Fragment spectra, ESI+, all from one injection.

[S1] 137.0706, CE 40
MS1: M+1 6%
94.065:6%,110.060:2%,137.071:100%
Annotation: Composition C7H9N2O+; not identified further. A better scan would help confirm this. (p = 0.98). It comes off at 713 s.
Fragment ions: m/z 137.071 C7H9N2O+ (precursor); m/z 110.060 C6H8NO+ (HCN lost); m/z 94.065 C6H8N+ (HNCO lost)

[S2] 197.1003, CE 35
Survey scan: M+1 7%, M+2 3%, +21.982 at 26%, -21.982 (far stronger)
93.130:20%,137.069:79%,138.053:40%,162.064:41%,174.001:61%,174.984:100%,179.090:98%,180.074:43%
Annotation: Best structure, with high confidence: Arginine, NC(N)=NCCCC(N)C(=O)O (C6H14N4O2, [M+Na]+). Likely class: Carboxylic acids and derivatives. (p = 0.90). It comes off at 776 s.
Fragment ions: m/z 180.074 C6H11N3NaO2+ (NH3 lost); m/z 179.090 C6H12N4NaO+ (H2O lost); m/z 138.053 C5H9NNaO2+ (CH5N3 lost); m/z 137.069 C5H10N2NaO+ (CH4N2O lost)
Chance of each structure for C6H14N4O2 [M+Na]+: Arginine, NC(N)=NCCCC(N)C(=O)O (90%); something else (10%)

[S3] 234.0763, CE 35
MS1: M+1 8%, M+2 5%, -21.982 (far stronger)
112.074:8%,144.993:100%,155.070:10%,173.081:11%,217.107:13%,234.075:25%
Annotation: Tentatively C[N+](C)(CCO)CCCS(=O)(=O)[O-] (C7H17NO4S, [M+Na]+). Likely class: Organic sulfonic acids and derivatives. (p = 0.59). It comes off at 783 s.
Fragment ions: m/z 234.075 C7H17NNaO4S+ (precursor); m/z 144.993 C3H6NaO3S+ (C4H11NO lost); m/z 112.074 C4H11NNaO+
Chance of each structure for C7H17NO4S [M+Na]+: C[N+](C)(CCO)CCCS(=O)(=O)[O-] (59%); something else (41%)

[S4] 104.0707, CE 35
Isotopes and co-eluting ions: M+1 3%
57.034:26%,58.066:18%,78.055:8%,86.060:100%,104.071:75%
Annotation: Tentatively 3-aminoisobutanoic acid, CC(CN)C(=O)O (C4H9NO2, [M+H]+). (p = 0.62). It comes off at 743 s.
Fragment ions: m/z 104.071 C4H10NO2+ (precursor); m/z 86.060 C4H8NO+ (H2O lost); m/z 78.055 C2H8NO2+ (C2H2 lost); m/z 58.066 C3H8N+ (CH2O2 lost); m/z 57.034 C3H5O+ (CH5NO lost)
Chance of each structure for C4H9NO2 [M+H]+: 3-aminoisobutanoic acid, CC(CN)C(=O)O (62%); something else (38%)

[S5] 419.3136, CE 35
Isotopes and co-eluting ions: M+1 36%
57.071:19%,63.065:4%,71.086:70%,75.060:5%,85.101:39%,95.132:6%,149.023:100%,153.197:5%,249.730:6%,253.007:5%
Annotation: Ion C26H43O4+, likely [M+H]+ of C26H42O4; structure open. Likely class: Benzene and substituted derivatives. (p = 0.97). It comes off at 723 s.
Fragment ions: m/z 149.023 C8H5O3+; m/z 85.101 C6H13+; m/z 71.086 C5H11+; m/z 57.071 C4H9+
Chance of each structure for C26H42O4 [M+H]+: Diisononyl phthalate, CC(C)CCCCCCOC(=O)c1ccccc1C(=O)OCCCCCCC(C)C (30%); Bis(3,5,5-trimethylhexyl) phthalate, CC(CCOC(=O)c1ccccc1C(=O)OCCC(C)CC(C)(C)C)CC(C)(C)C (5%); bis(2,4-dimethylheptyl) benzene-1,2-dicarboxylate, CCCC(C)CC(C)COC(=O)c1ccccc1C(=O)OCC(C)CC(C)CCC (3%); something else (62%)

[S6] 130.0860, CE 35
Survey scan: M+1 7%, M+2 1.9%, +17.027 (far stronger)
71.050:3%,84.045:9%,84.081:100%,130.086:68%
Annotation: Ion C6H12NO2+, likely [M+H]+ of C6H11NO2; structure open. Likely class: Carboxylic acids and derivatives. (p = 0.86). It comes off at 769 s.
Fragment ions: m/z 130.086 C6H12NO2+ (precursor); m/z 84.081 C5H10N+ (CH2O2 lost); m/z 84.045 C4H6NO+ (C2H6O lost)
Chance of each structure for C6H11NO2 [M+H]+: cycloleucine, NC1(C(=O)O)CCCC1 (32%); something else (68%)

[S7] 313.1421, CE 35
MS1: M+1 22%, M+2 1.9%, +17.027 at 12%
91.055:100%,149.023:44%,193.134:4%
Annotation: [M+H]+ of C19H20O4; probably Benzyl butyl phthalate, CCCCOC(=O)c1ccccc1C(=O)OCc1ccccc1 or a near isomer. Likely class: Benzene and substituted derivatives. (p = 0.86). It comes off at 779 s.
Fragment ions: m/z 149.023 C8H5O3+; m/z 91.055 C7H7+
Chance of each structure for C19H20O4 [M+H]+: Benzyl butyl phthalate, CCCCOC(=O)c1ccccc1C(=O)OCc1ccccc1 (86%); something else (14%)

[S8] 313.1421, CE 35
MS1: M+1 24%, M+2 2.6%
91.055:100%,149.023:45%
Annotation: [M+H]+ of C19H20O4; probably Benzyl butyl phthalate, CCCCOC(=O)c1ccccc1C(=O)OCc1ccccc1 or a near isomer. Likely class: Benzene and substituted derivatives. (p = 0.86). It comes off at 753 s.
Fragment ions: m/z 149.023 C8H5O3+; m/z 91.055 C7H7+
Chance of each structure for C19H20O4 [M+H]+: Benzyl butyl phthalate, CCCCOC(=O)c1ccccc1C(=O)OCc1ccccc1 (86%); something else (14%)

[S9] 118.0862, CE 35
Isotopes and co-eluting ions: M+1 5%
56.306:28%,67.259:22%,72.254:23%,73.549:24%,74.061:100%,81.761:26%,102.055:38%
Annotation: Composition C5H12NO2+; not identified further. (p = 0.99). It comes off at 773 s.
Fragment ions: m/z 102.055 C4H8NO2+ (CH4 lost); m/z 74.061 C3H8NO+ (C2H4O lost)

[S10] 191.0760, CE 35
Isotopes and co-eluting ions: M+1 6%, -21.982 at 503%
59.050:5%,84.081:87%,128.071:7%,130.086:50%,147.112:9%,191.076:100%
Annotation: Low-mass fragments fit 59.050 C3H7O+. Formula: undetermined. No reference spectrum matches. It comes off at 733 s.

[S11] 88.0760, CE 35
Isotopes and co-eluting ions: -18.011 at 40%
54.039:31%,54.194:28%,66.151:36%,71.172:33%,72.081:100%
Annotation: Composition C4H10NO+; not identified further. A better scan would help confirm this. Much of the strong signal is not assigned to this ion. It comes off at 736 s.

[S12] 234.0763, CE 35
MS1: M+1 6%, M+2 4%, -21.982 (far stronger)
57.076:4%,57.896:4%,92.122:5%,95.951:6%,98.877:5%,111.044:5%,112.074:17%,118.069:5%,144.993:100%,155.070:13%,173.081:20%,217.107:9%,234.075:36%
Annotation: Tentatively C[N+](C)(CCO)CCCS(=O)(=O)[O-] (C7H17NO4S, [M+Na]+). Likely class: Organic sulfonic acids and derivatives. (p = 0.58). It comes off at 759 s.
Fragment ions: m/z 234.075 C7H17NNaO4S+ (precursor); m/z 144.993 C3H6NaO3S+ (C4H11NO lost); m/z 118.069 C5H12NS+; m/z 112.074 C4H11NNaO+; m/z 111.044 C6H7O2+
Chance of each structure for C7H17NO4S [M+Na]+: C[N+](C)(CCO)CCCS(=O)(=O)[O-] (58%); something else (42%)

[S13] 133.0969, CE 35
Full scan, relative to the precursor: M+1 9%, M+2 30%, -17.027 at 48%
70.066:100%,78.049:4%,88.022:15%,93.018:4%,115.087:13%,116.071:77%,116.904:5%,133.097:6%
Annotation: [M+H]+ of C5H12N2O2, probably Ornithine, NCCCC(N)C(=O)O. Likely class: Carboxylic acids and derivatives. (p = 0.82). It comes off at 779 s.
Fragment ions: m/z 133.097 C5H13N2O2+ (precursor); m/z 116.071 C5H10NO2+ (NH3 lost); m/z 115.087 C5H11N2O+ (H2O lost); m/z 70.066 C4H8N+ (CH5NO2 lost)
Chance of each structure for C5H12N2O2 [M+H]+: Ornithine, NCCCC(N)C(=O)O (82%); something else (18%)

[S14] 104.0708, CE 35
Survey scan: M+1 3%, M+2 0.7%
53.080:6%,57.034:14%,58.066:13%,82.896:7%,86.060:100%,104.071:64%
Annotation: Tentatively 3-aminoisobutanoic acid, CC(CN)C(=O)O (C4H9NO2, [M+H]+). (p = 0.62). It comes off at 688 s.
Fragment ions: m/z 104.071 C4H10NO2+ (precursor); m/z 86.060 C4H8NO+ (H2O lost); m/z 58.066 C3H8N+ (CH2O2 lost); m/z 57.034 C3H5O+ (CH5NO lost)
Chance of each structure for C4H9NO2 [M+H]+: 3-aminoisobutanoic acid, CC(CN)C(=O)O (62%); something else (38%)

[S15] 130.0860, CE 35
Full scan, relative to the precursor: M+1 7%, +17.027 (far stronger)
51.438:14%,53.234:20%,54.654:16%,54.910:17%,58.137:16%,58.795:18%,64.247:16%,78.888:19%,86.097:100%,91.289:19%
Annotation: Composition C6H12NO2+; not identified further. Much of the strong signal is not assigned to this ion. It comes off at 773 s.

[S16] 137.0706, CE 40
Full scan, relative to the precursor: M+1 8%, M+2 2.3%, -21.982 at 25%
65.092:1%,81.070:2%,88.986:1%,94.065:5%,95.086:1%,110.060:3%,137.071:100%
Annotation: Tentatively 1-Methylnicotinamide, C[n+]1cccc(C(N)=O)c1 (C7H9N2O, [M]+). Likely class: Pyridines and derivatives. (p = 0.59). It comes off at 688 s.
Fragment ions: m/z 137.071 C7H9N2O+ (precursor); m/z 110.060 C6H8NO+ (HCN lost); m/z 94.065 C6H8N+ (HNCO lost); m/z 81.070 C6H9+ (CN2O lost)
Chance of each structure for C7H9N2O [M]+: 1-Methylnicotinamide, C[n+]1cccc(C(N)=O)c1 (59%); something else (41%)

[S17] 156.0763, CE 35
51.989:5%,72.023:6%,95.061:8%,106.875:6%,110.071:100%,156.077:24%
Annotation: Ion C6H10N3O2+, likely [M+H]+ of C6H9N3O2; structure open. (p = 0.82). It comes off at 736 s.
Fragment ions: m/z 156.077 C6H10N3O2+ (precursor); m/z 110.071 C5H8N3+ (CH2O2 lost); m/z 95.061 C5H7N2+ (CH3NO2 lost)
Chance of each structure for C6H9N3O2 [M+H]+: histidine, NC(Cc1c[nH]cn1)C(=O)O (38%); Cc1ncc(N)n1CC(=O)O (in silico) (4%); 2-amino-1,3-diazabicyclo[3.2.0]hept-2-ene-7-carboxylic acid, NC1=NCC2CC(C(=O)O)N12 (4%); something else (54%)

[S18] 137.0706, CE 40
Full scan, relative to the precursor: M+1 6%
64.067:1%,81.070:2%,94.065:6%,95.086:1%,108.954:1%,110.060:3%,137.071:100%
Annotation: Tentatively 1-Methylnicotinamide, C[n+]1cccc(C(N)=O)c1 (C7H9N2O, [M]+). Likely class: Pyridines and derivatives. (p = 0.58). It comes off at 736 s.
Fragment ions: m/z 137.071 C7H9N2O+ (precursor); m/z 110.060 C6H8NO+ (HCN lost); m/z 94.065 C6H8N+ (HNCO lost); m/z 81.070 C6H9+ (CN2O lost)
Chance of each structure for C7H9N2O [M]+: 1-Methylnicotinamide, C[n+]1cccc(C(N)=O)c1 (58%); something else (42%)

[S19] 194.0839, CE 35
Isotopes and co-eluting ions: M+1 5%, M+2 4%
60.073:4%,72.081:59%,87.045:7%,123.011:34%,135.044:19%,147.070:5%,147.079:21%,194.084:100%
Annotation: Tentative composition C7H16NO3S+. (p = 0.77). It comes off at 740 s.
Fragment ions: m/z 194.084 C7H16NO3S+ (precursor); m/z 123.011 C3H7O3S+ (C4H9N lost); m/z 87.045 C4H7O2+; m/z 72.081 C4H10N+

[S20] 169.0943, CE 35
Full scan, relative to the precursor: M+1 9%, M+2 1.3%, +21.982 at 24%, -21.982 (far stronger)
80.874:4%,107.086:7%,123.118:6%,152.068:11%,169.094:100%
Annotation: Tentative composition C6H14N2NaO2+. A better scan would help confirm this. It comes off at 706 s.

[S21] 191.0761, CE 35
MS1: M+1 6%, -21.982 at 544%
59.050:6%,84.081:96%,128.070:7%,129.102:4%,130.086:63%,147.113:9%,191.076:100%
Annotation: Low-mass fragments fit 59.050 C3H7O+. Formula: undetermined. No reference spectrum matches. It comes off at 709 s.

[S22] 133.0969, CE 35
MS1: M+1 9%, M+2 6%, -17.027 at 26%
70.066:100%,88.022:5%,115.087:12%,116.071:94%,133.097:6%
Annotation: [M+H]+ of C5H12N2O2, probably Ornithine, NCCCC(N)C(=O)O. Likely class: Carboxylic acids and derivatives. (p = 0.83). It comes off at 685 s.
Fragment ions: m/z 133.097 C5H13N2O2+ (precursor); m/z 116.071 C5H10NO2+ (NH3 lost); m/z 115.087 C5H11N2O+ (H2O lost); m/z 70.066 C4H8N+ (CH5NO2 lost)
Chance of each structure for C5H12N2O2 [M+H]+: Ornithine, NCCCC(N)C(=O)O (83%); something else (17%)

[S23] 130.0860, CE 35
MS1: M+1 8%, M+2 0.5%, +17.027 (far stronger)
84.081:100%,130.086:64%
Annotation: Ion C6H12NO2+, likely [M+H]+ of C6H11NO2; structure open. (p = 0.77). It comes off at 729 s.
Fragment ions: m/z 130.086 C6H12NO2+ (precursor); m/z 84.081 C5H10N+ (CH2O2 lost)
Chance of each structure for C6H11NO2 [M+H]+: cycloleucine, NC1(C(=O)O)CCCC1 (11%); Pipecolic acid, O=C(O)C1CCCCN1 (3%); something else (86%)

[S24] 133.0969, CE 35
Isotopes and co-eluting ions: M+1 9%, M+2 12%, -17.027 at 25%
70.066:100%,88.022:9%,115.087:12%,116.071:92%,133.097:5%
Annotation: [M+H]+ of C5H12N2O2, probably Ornithine, NCCCC(N)C(=O)O. Likely class: Carboxylic acids and derivatives. (p = 0.83). It comes off at 709 s.
Fragment ions: m/z 133.097 C5H13N2O2+ (precursor); m/z 116.071 C5H10NO2+ (NH3 lost); m/z 115.087 C5H11N2O+ (H2O lost); m/z 70.066 C4H8N+ (CH5NO2 lost)
Chance of each structure for C5H12N2O2 [M+H]+: Ornithine, NCCCC(N)C(=O)O (83%); something else (17%)

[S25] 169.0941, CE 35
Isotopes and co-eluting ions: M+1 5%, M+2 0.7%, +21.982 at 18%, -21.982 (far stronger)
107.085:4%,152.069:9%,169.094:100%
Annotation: Composition C6H14N2NaO2+; not identified further. A better scan would help confirm this. (p = 0.95). It comes off at 730 s.
Fragment ions: m/z 169.094 C6H14N2NaO2+ (precursor); m/z 152.069 C6H11NNaO2+ (NH3 lost)

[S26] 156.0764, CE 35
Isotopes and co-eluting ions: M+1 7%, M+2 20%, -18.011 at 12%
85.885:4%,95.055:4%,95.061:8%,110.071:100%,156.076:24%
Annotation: Ion C6H10N3O2+, likely [M+H]+ of C6H9N3O2; structure open. (p = 0.72). It comes off at 702 s.
Fragment ions: m/z 156.076 C6H10N3O2+ (precursor); m/z 110.071 C5H8N3+ (CH2O2 lost); m/z 95.061 C5H7N2+ (CH3NO2 lost)
Chance of each structure for C6H9N3O2 [M+H]+: histidine, NC(Cc1c[nH]cn1)C(=O)O (38%); 3-(1-Pyrazolyl)-alanine, NC(Cn1cccn1)C(=O)O (5%); Cc1ncc(N)n1CC(=O)O (in silico) (4%); something else (53%)

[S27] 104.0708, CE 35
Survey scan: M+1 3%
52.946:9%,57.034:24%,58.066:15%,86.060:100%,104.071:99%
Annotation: Tentatively 3-aminoisobutanoic acid, CC(CN)C(=O)O (C4H9NO2, [M+H]+). (p = 0.62). It comes off at 766 s.
Fragment ions: m/z 104.071 C4H10NO2+ (precursor); m/z 86.060 C4H8NO+ (H2O lost); m/z 58.066 C3H8N+ (CH2O2 lost); m/z 57.034 C3H5O+ (CH5NO lost)
Chance of each structure for C4H9NO2 [M+H]+: 3-aminoisobutanoic acid, CC(CN)C(=O)O (62%); something else (38%)

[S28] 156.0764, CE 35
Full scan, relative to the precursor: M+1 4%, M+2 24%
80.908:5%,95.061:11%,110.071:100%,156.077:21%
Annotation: Ion C6H10N3O2+, likely [M+H]+ of C6H9N3O2; structure open. (p = 0.77). It comes off at 783 s.
Fragment ions: m/z 156.077 C6H10N3O2+ (precursor); m/z 110.071 C5H8N3+ (CH2O2 lost); m/z 95.061 C5H7N2+ (CH3NO2 lost)
Chance of each structure for C6H9N3O2 [M+H]+: histidine, NC(Cc1c[nH]cn1)C(=O)O (34%); 3-(1-Pyrazolyl)-alanine, NC(Cn1cccn1)C(=O)O (5%); Cc1ncc(N)n1CC(=O)O (in silico) (4%); something else (57%)

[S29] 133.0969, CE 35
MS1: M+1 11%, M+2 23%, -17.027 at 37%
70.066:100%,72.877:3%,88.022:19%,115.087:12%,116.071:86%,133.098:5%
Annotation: [M+H]+ of C5H12N2O2, probably Ornithine, NCCCC(N)C(=O)O. Likely class: Carboxylic acids and derivatives. (p = 0.82). It comes off at 733 s.
Fragment ions: m/z 133.098 C5H13N2O2+ (precursor); m/z 116.071 C5H10NO2+ (NH3 lost); m/z 115.087 C5H11N2O+ (H2O lost); m/z 70.066 C4H8N+ (CH5NO2 lost)
Chance of each structure for C5H12N2O2 [M+H]+: Ornithine, NCCCC(N)C(=O)O (82%); something else (18%)

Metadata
Species: Mus musculus
Instrument: Thermo Q Exactive Orbitrap
Preparation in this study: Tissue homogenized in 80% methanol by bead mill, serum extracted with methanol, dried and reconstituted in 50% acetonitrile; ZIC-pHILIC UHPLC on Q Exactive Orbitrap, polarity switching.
Run details: genotype: Akita diabetic dam; time: embryonic day 15; material: maternal serum; health: diabetic pregnancy (hyperglycemic); treatment: 13C-glucose infusion of dam for 3 hours
Project: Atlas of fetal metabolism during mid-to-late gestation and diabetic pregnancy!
